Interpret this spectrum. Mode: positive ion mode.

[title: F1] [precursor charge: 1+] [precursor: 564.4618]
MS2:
529.4261|37%, 301.2141|19%, 297.2427|32% (C18H33O3+), 279.2318|32% (C18H31O2+), 275.2002|39% (C18H27O2+),
269.2109|100% (C16H29O3+), 251.2007|97% (C16H27O2+), 183.1384|20% (C11H19O2+), 155.1067|55% (C9H15O2+), 149.1324|17% (C11H17+),
135.1173|14% (C10H15+), 133.1016|13% (C10H13+), 121.1015|18% (C9H13+), 109.1015|17% (C8H13+), 107.0858|15% (C8H11+),
95.0862|17% (C7H11+), 93.0703|16% (C7H9+), 81.0702|18% (C6H9+)
ID: Tentative composition C32H63NNaO5+. This ion alone may not settle the call. Confidence 0.51. RT 421 s.

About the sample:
Source: Rivularia
Acquired on: Q Exactive
Run details: method: metabolomics LC-MS/MS, positive mode, Q Exactive
Study: Native Metabolomics Protease Inhibitor Screening of Cyanobacteria Extracts
Repository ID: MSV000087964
